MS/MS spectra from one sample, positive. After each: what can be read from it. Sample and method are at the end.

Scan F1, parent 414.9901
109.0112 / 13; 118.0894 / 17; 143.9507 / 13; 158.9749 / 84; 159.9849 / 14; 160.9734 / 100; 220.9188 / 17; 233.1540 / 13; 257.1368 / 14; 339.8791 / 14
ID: Tentative composition C18H15Cl4N2O+. Some main peaks are unassigned, so the spectrum may be mixed. tR 4.8 min.

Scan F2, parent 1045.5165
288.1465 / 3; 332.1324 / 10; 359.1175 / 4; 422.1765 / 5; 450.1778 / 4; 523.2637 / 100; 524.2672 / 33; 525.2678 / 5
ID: Tentative composition C54H69N12O10+. This ion alone may not settle the call. Some main peaks are unassigned, so the spectrum may be mixed. tR 4.2 min.

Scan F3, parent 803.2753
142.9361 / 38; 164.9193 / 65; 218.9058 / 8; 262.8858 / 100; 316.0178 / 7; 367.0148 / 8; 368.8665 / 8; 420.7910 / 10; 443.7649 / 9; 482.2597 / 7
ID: Tentative composition C42H42F6N4NaS2+. This ion alone may not settle the call. Some main peaks are unassigned, so the spectrum may be mixed. tR 4.4 min.

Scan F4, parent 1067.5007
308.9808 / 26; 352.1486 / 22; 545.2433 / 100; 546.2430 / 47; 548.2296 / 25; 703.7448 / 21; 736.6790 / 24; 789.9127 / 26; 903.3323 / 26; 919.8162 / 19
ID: Tentative composition C54H68N12NaO10+. This ion alone may not settle the call. Some main peaks are unassigned, so the spectrum may be mixed. tR 4.2 min.

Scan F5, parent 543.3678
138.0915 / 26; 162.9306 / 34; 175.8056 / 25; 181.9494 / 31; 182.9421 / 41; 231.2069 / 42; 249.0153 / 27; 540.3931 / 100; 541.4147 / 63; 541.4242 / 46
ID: Tentative composition C31H52NaO6+. This ion alone may not settle the call. Some main peaks are unassigned, so the spectrum may be mixed. tR 7.9 min.

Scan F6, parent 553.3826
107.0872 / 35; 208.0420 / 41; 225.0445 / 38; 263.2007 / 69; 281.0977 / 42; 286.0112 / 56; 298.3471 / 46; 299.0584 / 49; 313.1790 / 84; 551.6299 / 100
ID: Tentative composition C33H54NaO5+. This scan alone may not settle the call. Some main peaks are unassigned, so the spectrum may be mixed. tR 7.3 min.

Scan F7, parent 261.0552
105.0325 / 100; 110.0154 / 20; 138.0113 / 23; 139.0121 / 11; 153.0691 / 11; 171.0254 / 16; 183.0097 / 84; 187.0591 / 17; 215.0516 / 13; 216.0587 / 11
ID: [M+H]+ of C14H12O3S, probably Tiaprofenic acid, CC(C(=O)O)c1ccc(C(=O)c2ccccc2)s1. Likely class: Organooxygen compounds. (p = 0.79). tR 4.6 min.
Peak formulas, by exact mass: 215.0516 = C13H11OS+ (loss of CH2O2); 187.0591 = C12H11S+ (loss of C2H2O3); 183.0097 = C8H7O3S+ from *C(=O)c1ccc(C(C)C(=O)O)s1; 171.0254 = C11H7S+ (loss of C3H6O3); 153.0691 = C12H9+; 105.0325 = C7H5O+ benzoyl
Ranked candidates for C14H12O3S [M+H]+: 0.79 Tiaprofenic acid, CC(C(=O)O)c1ccc(C(=O)c2ccccc2)s1; 0.21 something else

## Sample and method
Mass spectrometer: maXis
Study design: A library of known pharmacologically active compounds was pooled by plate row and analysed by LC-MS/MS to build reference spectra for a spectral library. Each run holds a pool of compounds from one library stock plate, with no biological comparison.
Preparation in this study: Stock compounds (10 mM DMSO) pooled per row into methanol, diluted to 10 µM; Kinetex C18 column, 7 min water-acetonitrile gradient with 0.1% formic acid; Bruker maXis qTOF, positive ESI, data-dependent MS/MS.
Sample metadata: run type: standard; extract: methanol; dose: 10 µM
Study: NIH Pharmacologically Active Library
Accession: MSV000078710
